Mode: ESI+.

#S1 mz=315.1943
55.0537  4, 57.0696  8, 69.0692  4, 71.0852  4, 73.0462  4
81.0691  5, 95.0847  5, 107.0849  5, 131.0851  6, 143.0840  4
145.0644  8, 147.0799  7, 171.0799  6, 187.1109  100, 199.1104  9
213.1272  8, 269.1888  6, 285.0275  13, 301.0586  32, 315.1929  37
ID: Tentatively CC(C)c1ccc2c(c1)C(=O)CC1C(C)(C(=O)O)CCCC21C (C20H26O3, [M+H]+). Likely class: Prenol lipids. RT = 12.9 min.
Peak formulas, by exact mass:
  315.1929: C20H27O3+ (precursor)
  269.1888: C19H25O+ (loss of CH2O2)
  199.1104: C14H15O+
  187.1109: C13H15O+
  171.0799: C12H11O+
  147.0799: C10H11O+
  145.0644: C10H9O+
  143.0840: C11H11+
  131.0851: C10H11+
  107.0849: C8H11+
  95.0847: C7H11+
  81.0691: C6H9+
  71.0852: C5H11+
  69.0692: C5H9+
  57.0696: C4H9+
  55.0537: C4H7+
Structure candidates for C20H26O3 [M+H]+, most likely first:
  0.64 CC(C)c1ccc2c(c1)C(=O)CC1C(C)(C(=O)O)CCCC21C
  0.06 CC(C)c1ccc2c(c1)C(=O)CC1C(C)(C)CCCC21C(=O)O
  0.05 CC(C)c1ccc2c(c1)C(=O)CC1C(C)(OC=O)CCCC21C
  0.04 CC(C)c1ccc2c(c1)CC(=O)C1C(C)(C(=O)O)CCCC21C
  0.04 CC(C)c1ccc2c(c1)C(=O)CC1(C)C(C(=O)O)CCCC21C
  0.17 none of these

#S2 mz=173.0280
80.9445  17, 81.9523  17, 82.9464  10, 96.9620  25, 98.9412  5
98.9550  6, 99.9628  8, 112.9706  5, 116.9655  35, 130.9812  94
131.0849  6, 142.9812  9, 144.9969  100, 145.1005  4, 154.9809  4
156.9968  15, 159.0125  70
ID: Reads as inorganic or metal-containing ion. A better scan would help confirm this. RT = 13.0 min

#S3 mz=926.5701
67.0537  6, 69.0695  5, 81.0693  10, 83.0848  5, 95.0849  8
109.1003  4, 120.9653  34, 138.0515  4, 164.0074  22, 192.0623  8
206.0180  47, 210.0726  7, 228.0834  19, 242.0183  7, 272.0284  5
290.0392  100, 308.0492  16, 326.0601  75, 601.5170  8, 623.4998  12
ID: C47H86NNaO13P+; most likely C47H86NO13P as [M+Na]+. No structure assigned. RT = 12.9 min.
Peak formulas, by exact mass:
  623.4998: C41H67O4+
  308.0492: C8H16NNaO8P+
  290.0392: C14H10O7+•
  272.0284: C8H12NNaO6P+
  228.0834: C8H15NNaO5+
  210.0726: C8H13NNaO4+
  206.0180: C4H10NNaO5P+
  192.0623: C8H11NNaO3+
  164.0074: C2H8NNaO4P+
  138.0515: C5H9NNaO2+
  109.1003: C8H13+
  95.0849: C7H11+
  83.0848: C6H11+
  81.0693: C6H9+
  69.0695: C5H9+
  67.0537: C5H7+

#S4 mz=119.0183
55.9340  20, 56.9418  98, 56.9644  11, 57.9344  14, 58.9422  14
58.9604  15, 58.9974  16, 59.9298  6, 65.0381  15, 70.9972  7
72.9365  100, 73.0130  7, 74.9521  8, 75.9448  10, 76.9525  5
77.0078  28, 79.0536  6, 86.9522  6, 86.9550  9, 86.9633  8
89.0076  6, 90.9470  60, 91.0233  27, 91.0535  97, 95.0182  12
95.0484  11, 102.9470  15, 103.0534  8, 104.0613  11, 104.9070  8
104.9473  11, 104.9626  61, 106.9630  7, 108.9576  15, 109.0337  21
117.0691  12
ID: Reads as inorganic or metal-containing ion. RT = 13.0 min

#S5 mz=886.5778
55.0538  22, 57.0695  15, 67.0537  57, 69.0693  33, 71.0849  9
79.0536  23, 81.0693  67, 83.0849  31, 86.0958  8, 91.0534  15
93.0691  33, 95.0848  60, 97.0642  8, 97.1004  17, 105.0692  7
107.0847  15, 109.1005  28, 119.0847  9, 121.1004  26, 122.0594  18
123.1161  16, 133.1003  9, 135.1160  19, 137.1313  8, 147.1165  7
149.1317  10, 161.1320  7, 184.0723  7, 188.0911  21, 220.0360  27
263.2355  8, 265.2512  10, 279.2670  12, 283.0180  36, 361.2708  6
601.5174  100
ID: Best ion formula, uncertain: C47H85NO12P+. Another ion of the same compound would help confirm this. RT = 13.0 min.
Peak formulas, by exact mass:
  361.2708: C23H37O3+
  279.2670: C19H35O+
  265.2512: C18H33O+
  263.2355: C18H31O+
  220.0360: C7H11NO5P+
  188.0911: C8H14NO4+
  184.0723: C5H15NO4P+
  161.1320: C12H17+
  149.1317: C11H17+
  147.1165: C11H15+
  137.1313: C10H17+
  135.1160: C10H15+
  133.1003: C10H13+
  123.1161: C9H15+
  122.0594: C7H8NO+
  121.1004: C9H13+
  119.0847: C9H11+
  109.1005: C8H13+
  107.0847: C8H11+
  105.0692: C8H9+
  97.1004: C7H13+
  97.0642: C6H9O+
  95.0848: C7H11+
  93.0691: C7H9+
  91.0534: C7H7+
  86.0958: C5H12N+
  83.0849: C6H11+
  81.0693: C6H9+
  79.0536: C6H7+
  71.0849: C5H11+
  69.0693: C5H9+
  67.0537: C5H7+
  57.0695: C4H9+
  55.0538: C4H7+

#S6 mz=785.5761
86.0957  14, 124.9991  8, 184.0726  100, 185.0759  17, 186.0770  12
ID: Best ion formula, uncertain: C41H83N2NaO8P+. Another ion of the same compound would help confirm this. RT = 13.0 min.
Peak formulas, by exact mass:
  86.0957: C5H12N+

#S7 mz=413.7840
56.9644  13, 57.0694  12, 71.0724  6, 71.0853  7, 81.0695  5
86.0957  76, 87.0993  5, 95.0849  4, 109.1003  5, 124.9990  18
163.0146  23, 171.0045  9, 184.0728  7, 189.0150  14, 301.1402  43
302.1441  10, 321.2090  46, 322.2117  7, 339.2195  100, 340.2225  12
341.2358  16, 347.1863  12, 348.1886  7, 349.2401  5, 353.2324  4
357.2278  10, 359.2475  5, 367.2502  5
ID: Small ions: 86.0957 C5H12N+, 71.0853 C5H11+, 57.0694 C4H9+. RT = 13.0 min

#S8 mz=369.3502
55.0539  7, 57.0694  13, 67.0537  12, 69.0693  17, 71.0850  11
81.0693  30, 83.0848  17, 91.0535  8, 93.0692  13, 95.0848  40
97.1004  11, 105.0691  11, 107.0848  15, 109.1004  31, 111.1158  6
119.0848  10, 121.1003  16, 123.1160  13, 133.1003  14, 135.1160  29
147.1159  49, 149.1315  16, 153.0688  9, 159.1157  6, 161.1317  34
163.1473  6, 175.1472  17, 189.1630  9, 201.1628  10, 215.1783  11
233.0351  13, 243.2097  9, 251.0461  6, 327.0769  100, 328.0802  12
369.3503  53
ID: Ion formula C27H45+; adduct and structure open. Possibly formed in the source. RT = 13.0 min.
Peak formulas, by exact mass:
  369.3503: C27H45+ (precursor)
  243.2097: C18H27+
  215.1783: C16H23+
  201.1628: C15H21+
  189.1630: C14H21+
  175.1472: C13H19+
  163.1473: C12H19+
  161.1317: C12H17+
  159.1157: C12H15+
  149.1315: C11H17+
  147.1159: C11H15+
  135.1160: C10H15+
  133.1003: C10H13+
  123.1160: C9H15+
  121.1003: C9H13+
  119.0848: C9H11+
  111.1158: C8H15+
  109.1004: C8H13+
  107.0848: C8H11+
  105.0691: C8H9+
  97.1004: C7H13+
  95.0848: C7H11+
  93.0692: C7H9+
  91.0535: C7H7+
  83.0848: C6H11+
  81.0693: C6H9+
  71.0850: C5H11+
  69.0693: C5H9+
  67.0537: C5H7+
  57.0694: C4H9+
  55.0539: C4H7+

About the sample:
Mass spectrometer: Orbitrap Fusion Lumos
Run type: blank
Method: C18 HSS T3, positive mode
Study: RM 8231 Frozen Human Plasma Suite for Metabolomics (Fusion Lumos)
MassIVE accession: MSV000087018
